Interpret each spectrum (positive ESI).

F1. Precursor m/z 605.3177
123.0388   0.22
137.0554   0.06
147.1143   0.19
159.0195   0.07 (C6H8O3P+)
159.0785   0.09
181.0811   0.08
195.1005   0.05 (C11H15O3+)
197.1316   0.05 (C15H17+)
215.1418   0.16 (C15H19O+)
216.1478   0.05
221.1173   0.07 (C13H17O3+)
223.0514   0.34 (C11H12O3P+)
223.0937   0.05
224.0508   0.05
241.0619   0.09
251.1204   0.09
255.1252   0.06 (C10H25O3P2+)
271.2056   0.18 (C19H27O+)
279.1145   1.00
280.1198   0.14
293.1773   0.05
297.1272   0.12 (C22H17O+)
305.1727   0.05
313.1592   0.06 (C23H21O+)
319.1568   0.05 (C15H29O3P2+)
321.1679   0.05
329.1602   0.11
335.1796   0.19
343.0896   0.08
349.1714   0.05
361.0981   0.08 (C15H23O6P2+)
399.1528   0.07
602.5210   0.05
603.3848   0.05
603.4349   0.08
605.3187   0.15 (precursor)
Best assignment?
Ion C33H51O6P2+, likely [M+H]+ of C33H50O6P2; structure open. Likely class: Benzene and substituted derivatives. Confidence 0.81. Retention 12.5 min.
Chance of each structure for C33H50O6P2 [M+H]+: Bis (2,4-di-tert-butylphenyl) pentaerythritol diphosphite, CC(C)(C)c1ccc(OP2OCC3(CO2)COP(Oc2ccc(C(C)(C)C)cc2C(C)(C)C)OC3)c(C(C)(C)C)c1 (30%); CC(C)(C)c1cccc(C(C)(C)C)c1OP1OCC2(CO1)COP(Oc1c(C(C)(C)C)cccc1C(C)(C)C)OC2 (4%); CC(C)Cc1ccc(OP2OCC3(COP(Oc4ccc(C(C)(C)C)cc4CC(C)C)OC3)CO2)c(C(C)(C)C)c1 (4%); none of these (62%)

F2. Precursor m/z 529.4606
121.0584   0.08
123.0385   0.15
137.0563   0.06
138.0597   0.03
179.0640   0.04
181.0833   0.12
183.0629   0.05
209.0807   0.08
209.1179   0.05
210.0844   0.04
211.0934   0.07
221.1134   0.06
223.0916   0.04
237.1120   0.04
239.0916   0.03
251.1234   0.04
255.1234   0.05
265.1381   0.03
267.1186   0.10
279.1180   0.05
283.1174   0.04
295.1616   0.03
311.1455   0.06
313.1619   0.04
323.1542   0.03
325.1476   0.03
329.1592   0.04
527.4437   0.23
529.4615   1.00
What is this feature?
Tentative composition C33H62NaO3+. This ion alone may not settle the call. Retention 12.0 min.

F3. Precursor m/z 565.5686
109.0967   0.07
121.0558   0.05
123.0388   0.20
137.0564   0.15
181.0847   0.07
191.0693   0.05
193.0821   0.07
195.0979   0.05
197.0741   0.06
207.1009   0.04
209.0786   0.06
233.1157   0.04
237.1055   0.05
253.1063   0.06
263.1281   0.06
267.1202   0.04
281.1347   0.06
281.2915   0.09
282.2815   1.00
283.2825   0.28
293.1331   0.05
299.3066   0.21 (C18H39N2O+)
307.1495   0.06
309.1253   0.05
309.1674   0.07
309.3253   0.18 (C20H41N2+)
310.3115   0.98 (C20H40NO+)
311.3158   0.34
321.1689   0.05
323.1512   0.04
323.1819   0.05
327.3387   0.17 (C20H43N2O+)
328.3404   0.06
563.3149   0.04
563.3804   0.05
Identity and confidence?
Tentative composition C36H73N2O2+. A better scan would help confirm this. Confidence 0.78. Retention 12.0 min.
Chance of each structure for C36H72N2O2 [M+H]+: N-[2-(hexadecanoylamino)ethyl]octadecanamide, CCCCCCCCCCCCCCCCCC(=O)NCCNC(=O)CCCCCCCCCCCCCCC (15%); N-[4-(hexadecanoylamino)butyl]hexadecanamide, CCCCCCCCCCCCCCCC(=O)NCCCCNC(=O)CCCCCCCCCCCCCCC (8%); none of these (77%)

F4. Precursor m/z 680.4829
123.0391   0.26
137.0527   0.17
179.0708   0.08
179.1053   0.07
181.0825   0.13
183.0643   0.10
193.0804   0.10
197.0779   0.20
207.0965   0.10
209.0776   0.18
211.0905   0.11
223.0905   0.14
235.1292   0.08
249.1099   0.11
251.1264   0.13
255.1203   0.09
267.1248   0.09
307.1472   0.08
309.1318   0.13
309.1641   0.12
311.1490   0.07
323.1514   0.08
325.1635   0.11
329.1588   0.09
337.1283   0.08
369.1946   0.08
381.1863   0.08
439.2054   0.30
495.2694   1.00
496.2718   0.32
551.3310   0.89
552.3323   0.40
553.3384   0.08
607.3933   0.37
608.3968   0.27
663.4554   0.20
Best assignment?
Tentative composition C42H67NO4P+. A better scan would help confirm this. Retention 13.7 min.

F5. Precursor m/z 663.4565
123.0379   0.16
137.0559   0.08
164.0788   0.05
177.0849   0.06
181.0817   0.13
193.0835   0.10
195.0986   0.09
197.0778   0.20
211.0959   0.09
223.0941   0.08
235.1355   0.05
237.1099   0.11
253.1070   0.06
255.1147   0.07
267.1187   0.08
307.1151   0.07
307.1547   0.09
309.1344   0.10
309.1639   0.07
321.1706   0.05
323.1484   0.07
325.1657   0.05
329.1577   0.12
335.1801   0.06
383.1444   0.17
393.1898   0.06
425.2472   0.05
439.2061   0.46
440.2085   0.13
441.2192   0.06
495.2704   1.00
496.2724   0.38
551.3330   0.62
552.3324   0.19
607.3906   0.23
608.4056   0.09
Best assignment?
Ion formula C42H64O4P+; adduct and structure open. A better scan would help confirm this. Retention 13.7 min.

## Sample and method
Organism or sample type: Homo sapiens
MS platform: maXis
Material: sputum
Extract: ethyl acetate and methanol
Method: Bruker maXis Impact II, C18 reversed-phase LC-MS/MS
Clinical group: cystic fibrosis
Dataset: Longitudinal CF Sputum Samples
Repository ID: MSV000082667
